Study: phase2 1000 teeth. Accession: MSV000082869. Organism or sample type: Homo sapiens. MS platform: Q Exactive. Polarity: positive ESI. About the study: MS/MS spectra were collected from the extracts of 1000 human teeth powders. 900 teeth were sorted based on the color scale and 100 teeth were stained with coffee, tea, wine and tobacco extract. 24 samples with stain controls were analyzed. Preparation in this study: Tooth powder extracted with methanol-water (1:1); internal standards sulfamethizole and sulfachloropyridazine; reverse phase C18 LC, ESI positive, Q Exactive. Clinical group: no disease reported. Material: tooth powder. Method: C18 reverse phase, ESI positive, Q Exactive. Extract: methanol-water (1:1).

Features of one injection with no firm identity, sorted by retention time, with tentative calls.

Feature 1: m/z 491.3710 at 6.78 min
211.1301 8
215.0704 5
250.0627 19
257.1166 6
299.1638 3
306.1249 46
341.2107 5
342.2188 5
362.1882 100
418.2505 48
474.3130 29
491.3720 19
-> Tentative composition C28H52NaO5+. This scan alone may not settle the call. Some main peaks are unassigned, so the spectrum may be mixed.

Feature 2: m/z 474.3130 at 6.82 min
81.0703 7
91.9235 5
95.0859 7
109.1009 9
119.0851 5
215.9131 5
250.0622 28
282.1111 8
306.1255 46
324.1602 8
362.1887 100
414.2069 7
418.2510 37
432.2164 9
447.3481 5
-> Tentative composition C28H45NO3P+. Class: Benzene and substituted derivatives. Confidence 0.72.
Structure candidates for C28H44NO3P [M+H]+, most likely first: 18% CC(C)(C)c1ccc(OP(N)(=O)Oc2ccc(C(C)(C)C)cc2C(C)(C)C)c(C(C)(C)C)c1 (in silico); 82% not listed
Peak formulas, by exact mass: 418.2510 = C24H37NO3P+ loss of C4H8; 362.1887 = C20H29NO3P+ loss of C8H16; 306.1255 = C16H21NO3P+ loss of C12H24; 250.0622 = C12H13NO3P+; 119.0851 = C9H11+; 109.1009 = C8H13+; 95.0859 = C7H11+; 81.0703 = C6H9+

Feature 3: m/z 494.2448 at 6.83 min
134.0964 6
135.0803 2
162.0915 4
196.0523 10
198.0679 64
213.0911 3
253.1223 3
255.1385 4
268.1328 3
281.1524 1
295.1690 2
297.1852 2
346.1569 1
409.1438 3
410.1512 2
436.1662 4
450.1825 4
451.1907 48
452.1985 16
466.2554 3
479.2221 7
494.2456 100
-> Losses from the precursor: C3H6 to 452.1985. Fragments with one fitting formula: 134.0964 C9H12N+. Formula candidates: C29H37NO4P+ (97% of fragment height). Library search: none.

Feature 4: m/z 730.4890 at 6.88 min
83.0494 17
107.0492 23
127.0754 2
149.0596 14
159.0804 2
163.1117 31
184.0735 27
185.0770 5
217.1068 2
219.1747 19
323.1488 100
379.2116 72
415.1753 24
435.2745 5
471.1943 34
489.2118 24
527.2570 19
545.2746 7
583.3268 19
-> Ion C42H68NO9+, likely [M+NH4]+ of C42H64O9; structure open. Class: Benzene and substituted derivatives. Confidence 0.90.
Structure candidates for C42H64O9 [M+NH4]+, most likely first: 12% CCC(=O)OCC(CO)(COC(=O)CCc1cc(C(C)(C)C)c(O)c(C(C)(C)C)c1)COC(=O)CCc1cc(C(C)(C)C)c(O)c(C(C)(C)C)c1 (in silico); 8% CC(C)(C)c1cc(CCC(=O)OCC(CO)(COCC2CO2)COC(=O)CCc2cc(C(C)(C)C)c(O)c(C(C)(C)C)c2)cc(C(C)(C)C)c1O (in silico); 80% not listed
Peak formulas, by exact mass: 545.2746 = C30H41O9+ loss of C12H27N; 489.2118 = C26H33O9+; 435.2745 = C25H39O6+; 415.1753 = C23H27O7+; 379.2116 = C21H31O6+; 323.1488 = C17H23O6+; 219.1747 = C15H23O+; 184.0735 = C9H12O4+•; 163.1117 = C11H15O+; 149.0596 = C9H9O2+; 107.0492 = C7H7O+; 83.0494 = C5H7O+

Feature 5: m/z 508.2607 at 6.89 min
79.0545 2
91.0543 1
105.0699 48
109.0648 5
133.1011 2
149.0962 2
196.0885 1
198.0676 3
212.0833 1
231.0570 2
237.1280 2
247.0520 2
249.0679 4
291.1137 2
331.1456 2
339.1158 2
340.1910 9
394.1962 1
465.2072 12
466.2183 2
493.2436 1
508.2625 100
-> Fragments with one fitting formula: 133.1011 C10H13+, 105.0699 C8H9+. Formula candidates: C30H39NO4P+ (90% of fragment height). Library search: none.

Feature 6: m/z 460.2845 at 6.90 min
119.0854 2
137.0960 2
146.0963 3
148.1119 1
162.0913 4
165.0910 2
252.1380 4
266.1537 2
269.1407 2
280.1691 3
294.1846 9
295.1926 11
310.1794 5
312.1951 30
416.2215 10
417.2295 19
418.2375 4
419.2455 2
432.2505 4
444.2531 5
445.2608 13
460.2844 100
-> Tentative composition C30H38NO3+. This scan alone may not settle the call. Confidence 0.77.
Peak formulas, by exact mass: 460.2844 = precursor; 445.2608 = C29H35NO3+•; 444.2531 = C29H34NO3+ loss of CH4; 418.2375 = C27H32NO3+ loss of C3H6; 417.2295 = C27H31NO3+•; 416.2215 = C27H30NO3+ loss of C3H8; 312.1951 = C20H26NO2+ loss of C10H12O; 310.1794 = C20H24NO2+ loss of C10H14O; 295.1926 = C20H25NO+•; 294.1846 = C20H24NO+ loss of C10H14O2; 280.1691 = C19H22NO+ loss of C11H16O2; 266.1537 = C18H20NO+ loss of C12H18O2; 252.1380 = C17H18NO+; 165.0910 = C10H13O2+; 162.0913 = C10H12NO+; 148.1119 = C10H14N+; 146.0963 = C10H12N+; 137.0960 = C9H13O+; 119.0854 = C9H11+

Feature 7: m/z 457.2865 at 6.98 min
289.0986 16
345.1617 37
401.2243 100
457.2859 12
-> Ion C28H42O3P+, likely [M+H]+ of C28H41O3P; structure open. Confidence 0.71.
Structure candidates for C28H41O3P [M+H]+, most likely first: 27% CC(C)(C)c1cc(C(C)(C)C)c2op(O)oc3c(C(C)(C)C)cc(C(C)(C)C)cc3c2c1; 73% not listed
Peak formulas, by exact mass: 457.2859 = precursor; 401.2243 = C24H34O3P+ loss of C4H8; 345.1617 = C20H26O3P+ loss of C8H16; 289.0986 = C16H18O3P+ loss of C12H24

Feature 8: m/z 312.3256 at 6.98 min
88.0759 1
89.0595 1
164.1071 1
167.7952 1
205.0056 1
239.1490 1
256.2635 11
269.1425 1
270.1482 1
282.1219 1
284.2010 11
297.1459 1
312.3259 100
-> A weak lead: FA 16:0 amide of isobutylamine, C20H41NO, [M+H]+.

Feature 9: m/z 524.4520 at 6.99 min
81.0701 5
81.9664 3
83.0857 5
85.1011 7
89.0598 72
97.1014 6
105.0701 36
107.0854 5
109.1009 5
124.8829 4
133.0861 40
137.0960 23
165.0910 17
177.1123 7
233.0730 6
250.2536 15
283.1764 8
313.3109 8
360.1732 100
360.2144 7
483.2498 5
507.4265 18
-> Tentative composition C28H62NO7+. Confidence 0.53.
Structure candidates for C28H58O7 [M+NH4]+, most likely first: 35% CCCCCCCCCCCCCCCCOCCOCCOCCOCCOCCOCCO; 65% not listed
Peak formulas, by exact mass: 507.4265 = C28H59O7+ loss of NH3; 283.1764 = C12H27O7+; 250.2536 = C17H32N+; 165.0910 = C10H13O2+; 137.0960 = C9H13O+; 109.1009 = C8H13+; 107.0854 = C8H11+; 105.0701 = C8H9+; 97.1014 = C7H13+; 85.1011 = C6H13+; 83.0857 = C6H11+; 81.0701 = C6H9+

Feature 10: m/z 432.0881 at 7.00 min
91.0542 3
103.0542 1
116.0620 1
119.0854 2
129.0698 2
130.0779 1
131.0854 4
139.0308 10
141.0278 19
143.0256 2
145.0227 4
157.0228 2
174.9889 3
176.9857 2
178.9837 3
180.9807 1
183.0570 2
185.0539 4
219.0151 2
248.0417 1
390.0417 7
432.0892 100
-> Losses from the precursor: C3H6 to 390.0417. Fragments with one fitting formula: 131.0854 C10H11+, 129.0698 C10H9+, 119.0854 C9H11+, 103.0542 C8H7+, 91.0542 C7H7+. Possible markers: 91.0542 (benzyl or tropylium). Formula: undetermined. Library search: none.

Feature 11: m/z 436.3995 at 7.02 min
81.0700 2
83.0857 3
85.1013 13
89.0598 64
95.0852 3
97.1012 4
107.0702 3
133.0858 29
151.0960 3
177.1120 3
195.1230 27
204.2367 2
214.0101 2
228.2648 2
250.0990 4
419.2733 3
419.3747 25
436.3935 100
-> Losses from the precursor: NH3 to 419.3747. Fragments with one fitting formula: 107.0702 C4H11O3+, 97.1012 C7H13+, 89.0598 C4H9O2+, 85.1013 C6H13+. Possible markers: 89.0598 (polyethylene glycol unit). Formula: undetermined. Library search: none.

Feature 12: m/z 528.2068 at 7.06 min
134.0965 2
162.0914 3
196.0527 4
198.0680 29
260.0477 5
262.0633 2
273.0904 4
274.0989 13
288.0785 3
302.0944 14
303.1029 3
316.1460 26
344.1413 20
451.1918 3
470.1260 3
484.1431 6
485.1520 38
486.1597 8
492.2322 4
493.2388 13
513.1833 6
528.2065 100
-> Losses from the precursor: C3H6 to 486.1597. Fragments with one fitting formula: 134.0965 C9H12N+. Formula: undetermined. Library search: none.

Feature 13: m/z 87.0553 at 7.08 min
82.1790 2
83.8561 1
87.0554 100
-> Tentative composition C3H7N2O+. This scan alone may not settle the call.

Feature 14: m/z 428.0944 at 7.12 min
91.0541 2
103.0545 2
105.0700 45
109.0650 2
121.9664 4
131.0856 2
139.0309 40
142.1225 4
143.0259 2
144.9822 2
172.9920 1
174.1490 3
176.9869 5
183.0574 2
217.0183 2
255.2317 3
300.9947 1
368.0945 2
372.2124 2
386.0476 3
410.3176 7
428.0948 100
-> Tentative composition C21H25Cl3NO2+. Confidence 0.51.
Peak formulas, by exact mass: 428.0948 = precursor; 386.0476 = C18H19Cl3NO2+ loss of C3H6; 217.0183 = C10H11Cl2O+; 183.0574 = C10H12ClO+; 176.9869 = C7H7Cl2O+; 174.1490 = C9H20NO2+; 144.9822 = C3H7Cl2O2+; 143.0259 = C7H8ClO+; 142.1225 = C8H16NO+; 139.0309 = C8H8Cl+; 131.0856 = C10H11+; 109.0650 = C7H9O+; 105.0700 = C8H9+; 103.0545 = C8H7+; 91.0541 = C7H7+

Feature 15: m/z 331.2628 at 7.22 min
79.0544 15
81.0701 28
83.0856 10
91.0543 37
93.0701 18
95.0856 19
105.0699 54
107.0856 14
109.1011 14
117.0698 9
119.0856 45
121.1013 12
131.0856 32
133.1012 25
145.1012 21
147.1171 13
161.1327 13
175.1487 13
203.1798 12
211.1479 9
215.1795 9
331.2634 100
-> Ion C22H35O2+, likely [M+H]+ of C22H34O2; structure open. Class: Fatty Acyls. Confidence 0.81.
Peak formulas, by exact mass: 331.2634 = precursor; 215.1795 = C16H23+ loss of C6H12O2; 203.1798 = C15H23+ loss of C7H12O2; 175.1487 = C13H19+ loss of C9H16O2; 161.1327 = C12H17+ loss of C10H18O2; 147.1171 = C11H15+ loss of C11H20O2; 145.1012 = C11H13+ loss of C11H22O2; 133.1012 = C10H13+ loss of C12H22O2; 131.0856 = C10H11+; 121.1013 = C9H13+; 119.0856 = C9H11+; 117.0698 = C9H9+; 109.1011 = C8H13+; 107.0856 = C8H11+; 105.0699 = C8H9+; 95.0856 = C7H11+; 93.0701 = C7H9+; 91.0543 = C7H7+; 83.0856 = C6H11+; 81.0701 = C6H9+; 79.0544 = C6H7+

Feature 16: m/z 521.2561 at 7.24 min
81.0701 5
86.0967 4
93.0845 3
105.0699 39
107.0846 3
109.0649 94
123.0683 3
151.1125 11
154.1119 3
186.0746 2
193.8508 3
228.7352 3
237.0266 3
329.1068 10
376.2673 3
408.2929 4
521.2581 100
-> Fragments with one fitting formula: 151.1125 C10H15O+, 109.0649 C7H9O+, 105.0699 C8H9+, 81.0701 C6H9+. Formula: undetermined. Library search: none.

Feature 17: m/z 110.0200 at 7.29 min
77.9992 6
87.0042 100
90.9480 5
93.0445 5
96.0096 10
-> Likely magnesium adduct ion: MgC2H4N3O+. This scan alone may not settle the call. Confidence 0.90.

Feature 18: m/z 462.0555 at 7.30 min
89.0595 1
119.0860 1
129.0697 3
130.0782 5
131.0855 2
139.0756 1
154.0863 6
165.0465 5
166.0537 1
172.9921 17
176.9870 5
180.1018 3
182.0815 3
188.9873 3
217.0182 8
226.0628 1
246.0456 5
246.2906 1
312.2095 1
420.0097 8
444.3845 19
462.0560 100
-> Losses from the precursor: C3H6 to 420.0097. Fragments with one fitting formula: 154.0863 C8H12NO2+, 131.0855 C10H11+, 129.0697 C10H9+, 119.0860 C9H11+. Formula: undetermined. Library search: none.

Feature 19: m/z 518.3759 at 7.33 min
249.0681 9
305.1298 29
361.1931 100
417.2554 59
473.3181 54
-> Losses from the precursor: C2H7N to 473.3181. Formula candidates: C31H53NO3P+ (97% of fragment height). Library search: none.

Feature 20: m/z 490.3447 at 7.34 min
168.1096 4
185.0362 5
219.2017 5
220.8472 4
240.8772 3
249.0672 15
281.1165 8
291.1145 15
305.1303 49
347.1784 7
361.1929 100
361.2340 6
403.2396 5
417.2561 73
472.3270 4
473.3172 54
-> Tentative composition C29H49NO3P+. Class: Benzene and substituted derivatives. Confidence 0.78.
Structure candidates for C29H45O3P [M+NH4]+, most likely first: 30% bis(2,4-ditert-butylphenyl) methyl phosphite, COP(Oc1ccc(C(C)(C)C)cc1C(C)(C)C)Oc1ccc(C(C)(C)C)cc1C(C)(C)C; 11% CC(C)(C)c1ccc(OP(C)(=O)Oc2ccc(C(C)(C)C)cc2C(C)(C)C)c(C(C)(C)C)c1; 59% not listed
Peak formulas, by exact mass: 473.3172 = C29H46O3P+ loss of NH3; 417.2561 = C25H38O3P+ loss of C4H11N; 403.2396 = C24H36O3P+ loss of C5H13N; 361.1929 = C21H30O3P+ loss of C8H19N; 347.1784 = C20H28O3P+ loss of C9H21N; 305.1303 = C17H22O3P+ loss of C12H27N; 291.1145 = C16H20O3P+ loss of C13H29N; 249.0672 = C13H14O3P+; 185.0362 = C8H10O3P+

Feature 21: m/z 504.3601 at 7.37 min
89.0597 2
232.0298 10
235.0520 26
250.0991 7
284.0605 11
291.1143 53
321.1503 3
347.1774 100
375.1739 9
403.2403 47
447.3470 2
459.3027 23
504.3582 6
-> Losses from the precursor: C2H7N to 459.3027. Formula candidates: C30H51NO3P+ (80% of fragment height). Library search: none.

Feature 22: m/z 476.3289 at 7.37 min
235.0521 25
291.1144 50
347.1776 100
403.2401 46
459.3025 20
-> [M+NH4]+ of C28H43O3P; best candidate, uncertain: bis(2,4-ditert-butylphenyl) hydrogen phosphite, CC(C)(C)c1ccc(OP(O)Oc2ccc(C(C)(C)C)cc2C(C)(C)C)c(C(C)(C)C)c1. Class: Benzene and substituted derivatives. Confidence 0.57.
Structure candidates for C28H43O3P [M+NH4]+, most likely first: 57% bis(2,4-ditert-butylphenyl) hydrogen phosphite, CC(C)(C)c1ccc(OP(O)Oc2ccc(C(C)(C)C)cc2C(C)(C)C)c(C(C)(C)C)c1; 43% not listed
Peak formulas, by exact mass: 459.3025 = C28H44O3P+ loss of NH3; 403.2401 = C24H36O3P+ loss of C4H11N; 347.1776 = C20H28O3P+ loss of C8H19N; 291.1144 = C16H20O3P+ loss of C12H27N; 235.0521 = C12H12O3P+
